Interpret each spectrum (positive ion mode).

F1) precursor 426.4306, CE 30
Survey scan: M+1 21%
54.953 56
82.971 50
88.112 107 C5H14N+
151.008 54
245.031 53
286.310 187 C18H40NO+ (loss of C9H16O)
326.342 342 C21H44NO+ (loss of C6H12O)
426.430 999 C27H56NO2+ (precursor)
Call: Tentative composition C27H56NO2+. Retention 353 s.

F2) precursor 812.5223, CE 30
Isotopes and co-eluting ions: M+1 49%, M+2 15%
86.096 41 C5H12N+
125.000 22
184.073 999 C5H15NO4P+
185.077 11
Call: Tentative composition C47H75NO8P+. Retention 360 s.

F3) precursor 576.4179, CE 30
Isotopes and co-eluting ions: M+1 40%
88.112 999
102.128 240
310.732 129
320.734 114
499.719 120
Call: Ranked ion formulas (unconfirmed): C34H59NO4P+, score 0.09. By mass alone: 102.128 C6H16N+, 88.112 C5H14N+. Retention 361 s.

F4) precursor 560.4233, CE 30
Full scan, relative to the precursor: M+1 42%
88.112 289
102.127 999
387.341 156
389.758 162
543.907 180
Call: By mass alone: 102.127 C6H16N+, 88.112 C5H14N+. Retention 367 s.

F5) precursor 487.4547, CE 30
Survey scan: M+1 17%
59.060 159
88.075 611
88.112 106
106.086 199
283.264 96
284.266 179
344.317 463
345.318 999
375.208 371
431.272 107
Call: Tentative composition C29H60NO4+. What was isolated is the M+1 isotope of that ion. Retention 389 s.

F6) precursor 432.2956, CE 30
88.112 999 C5H14N+
99.044 228 C5H7O2+
123.080 212 C8H11O+
186.896 194
Call: Tentative composition C22H42NO7+. This scan alone may not settle the call. The spectrum may be mixed. Retention 390 s.

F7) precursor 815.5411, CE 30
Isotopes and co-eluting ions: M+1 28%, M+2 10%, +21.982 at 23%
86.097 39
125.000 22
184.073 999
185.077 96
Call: Tentative composition C47H77NO8P+. What was isolated is the M+1 isotope of that ion. Retention 393 s.

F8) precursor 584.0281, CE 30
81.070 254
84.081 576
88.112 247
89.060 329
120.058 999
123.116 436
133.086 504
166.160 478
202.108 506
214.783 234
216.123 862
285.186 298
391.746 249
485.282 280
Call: By mass alone: 133.086 C6H13O3+, 123.116 C9H15+, 89.060 C4H9O2+, 88.112 C5H14N+, 84.081 C5H10N+, 81.070 C6H9+. Possible markers: 133.086 (polyethylene glycol unit), 89.060 (polyethylene glycol unit), 84.081 (lysine or pipecolate immonium). The spectrum may be mixed. Retention 400 s.

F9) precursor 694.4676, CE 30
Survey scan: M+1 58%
119.085 999 C9H11+
133.065 166 C9H9O+
171.973 135
228.312 147
Call: Tentative composition C42H64NO7+. Retention 401 s.

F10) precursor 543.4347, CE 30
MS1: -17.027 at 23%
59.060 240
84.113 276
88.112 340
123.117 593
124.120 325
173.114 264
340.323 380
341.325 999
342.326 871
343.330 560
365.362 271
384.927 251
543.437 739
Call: By mass alone: 123.117 C9H15+, 88.112 C5H14N+, 59.060 C2H7N2+. Retention 402 s.

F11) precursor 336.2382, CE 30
68.895 570
97.065 999 C6H9O+
101.059 725 C5H9O2+
115.075 599 C6H11O2+
123.080 687 C8H11O+
Call: Composition C16H34NO6+; not identified further. This scan alone may not settle the call. The spectrum may be mixed. Retention 402 s.

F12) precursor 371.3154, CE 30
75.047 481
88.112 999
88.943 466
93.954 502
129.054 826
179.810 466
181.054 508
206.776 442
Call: Tentative composition C22H43O4+. Possibly formed in the source. Some main peaks are unassigned, so the spectrum may be mixed. The spectrum may be mixed. Retention 402 s.

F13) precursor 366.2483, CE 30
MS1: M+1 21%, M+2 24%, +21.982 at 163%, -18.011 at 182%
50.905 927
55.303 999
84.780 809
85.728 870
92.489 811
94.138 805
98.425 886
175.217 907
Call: Tentative composition C17H36NO7+. Another ion of the same compound would help confirm this. Some main peaks are unassigned, so the spectrum may be mixed. Retention 403 s.

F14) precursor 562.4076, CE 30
70.091 318
88.112 999 C5H14N+
102.127 460 C6H16N+
166.160 615
194.812 334
340.320 334 C21H42NO2+
475.582 358
Call: Likely formula C31H57NO6 ([M+Na]+, ion C31H57NNaO6+). Class: Fatty Acyls. Another ion of the same compound would help confirm this. The spectrum may be mixed. Retention 404 s.

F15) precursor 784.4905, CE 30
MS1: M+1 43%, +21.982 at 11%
86.096 98 C5H12N+
93.070 95 C7H9+
105.070 155 C8H9+
131.086 185 C10H11+
184.073 999 C5H15NO4P+
359.259 184 C26H33N+•
643.474 176
Call: Tentative composition C45H71NO8P+. Class: Glycerophospholipids. Retention 417 s.

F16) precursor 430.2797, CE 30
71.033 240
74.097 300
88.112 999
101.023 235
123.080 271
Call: Ranked ion formulas (unconfirmed): C22H40NO7+, score 0.87. Under C22H40NO7+: main product ions: 123.080 C8H11O+, 101.023 C4H5O3+. The spectrum may be mixed. Retention 417 s.

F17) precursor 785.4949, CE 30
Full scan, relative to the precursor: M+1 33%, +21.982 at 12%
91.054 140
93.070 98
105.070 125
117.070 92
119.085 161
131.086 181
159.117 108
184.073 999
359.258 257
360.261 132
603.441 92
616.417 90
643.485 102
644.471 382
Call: Composition C45H71NO8P+; not identified further. Class: Glycerophospholipids. What was isolated is the M+1 isotope of that ion. Retention 421 s.

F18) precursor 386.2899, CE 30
51.626 237
56.029 249
68.793 236
88.112 999 C5H14N+
102.128 276 C6H16N+
119.757 225
Call: Tentative composition C21H40NO5+. The spectrum may be mixed. Retention 422 s.
Chance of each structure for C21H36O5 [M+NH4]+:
- Carboprost, CCCCCC(C)(O)C=CC1C(O)CC(O)C1CC=CCCCC(=O)O, p=26%
- something else, p=74%

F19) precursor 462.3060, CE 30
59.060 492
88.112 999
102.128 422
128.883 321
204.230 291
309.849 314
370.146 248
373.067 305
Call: By mass alone: 102.128 C6H16N+, 88.112 C5H14N+, 59.060 C2H7N2+. The spectrum may be mixed. Retention 426 s.

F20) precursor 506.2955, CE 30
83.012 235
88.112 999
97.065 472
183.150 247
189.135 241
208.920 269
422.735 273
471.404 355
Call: By mass alone: 97.065 C6H9O+, 88.112 C5H14N+, 83.012 C4H3O2+. The spectrum may be mixed. Retention 431 s.

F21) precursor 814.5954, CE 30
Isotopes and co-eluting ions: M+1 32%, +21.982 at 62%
125.001 41
184.073 999 C5H15NO4P+
185.077 48
306.070 38
379.714 39
479.548 41
Call: Tentative composition C45H85NO9P+. Class: Glycerophospholipids. This scan alone may not settle the call. Retention 442 s.

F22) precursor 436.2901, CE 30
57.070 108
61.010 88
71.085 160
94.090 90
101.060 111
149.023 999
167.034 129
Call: By mass alone: 101.060 C5H9O2+, 71.085 C5H11+, 57.070 C4H9+. The spectrum may be mixed. Retention 450 s.

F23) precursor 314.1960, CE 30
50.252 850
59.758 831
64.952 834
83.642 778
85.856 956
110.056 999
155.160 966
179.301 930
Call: Tentative composition C16H28NO5+. Another ion of the same compound would help confirm this. Some main peaks are unassigned, so the spectrum may be mixed. The spectrum may be mixed. Retention 452 s.

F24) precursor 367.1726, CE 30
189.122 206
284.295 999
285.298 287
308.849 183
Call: Tentative composition C17H28NaO7+. Another ion of the same compound would help confirm this. The spectrum may be mixed. Retention 452 s.

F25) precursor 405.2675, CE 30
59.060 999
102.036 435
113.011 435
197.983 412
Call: Tentative composition C20H38NO7+. What was isolated is the M+1 isotope of that ion. The spectrum may be mixed. Retention 457 s.

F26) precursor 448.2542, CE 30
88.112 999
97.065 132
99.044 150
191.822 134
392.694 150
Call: By mass alone: 99.044 C5H7O2+, 97.065 C6H9O+, 88.112 C5H14N+. The spectrum may be mixed. Retention 466 s.

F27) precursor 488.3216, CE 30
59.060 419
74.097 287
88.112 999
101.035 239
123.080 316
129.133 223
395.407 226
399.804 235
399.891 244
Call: By mass alone: 123.080 C8H11O+, 101.035 C3H5N2O2+, 88.112 C5H14N+, 74.097 C4H12N+, 59.060 C2H7N2+. The spectrum may be mixed. Retention 466 s.

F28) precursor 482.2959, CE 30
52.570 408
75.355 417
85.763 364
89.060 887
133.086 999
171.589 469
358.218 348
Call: Composition C22H44NO10+; not identified further. This scan alone may not settle the call. The spectrum may be mixed. Retention 466 s.

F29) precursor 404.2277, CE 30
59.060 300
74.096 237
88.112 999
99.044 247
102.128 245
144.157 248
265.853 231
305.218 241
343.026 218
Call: By mass alone: 99.044 C5H7O2+, 88.112 C5H14N+, 59.060 C2H7N2+. The spectrum may be mixed. Retention 470 s.

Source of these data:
Species: Caenorhabditis elegans
Acquired on: Thermo Orbitrap ID-X Tribrid
Run details: medium: NGM plates with OP50, 51 mM NaCl; genotype: osm-8(dr170) mutant; material: whole worms (day 1 adults); time: day 1 adult; method: positive mode lipidomics, C18; sample source: C.Elegans tissue
Title: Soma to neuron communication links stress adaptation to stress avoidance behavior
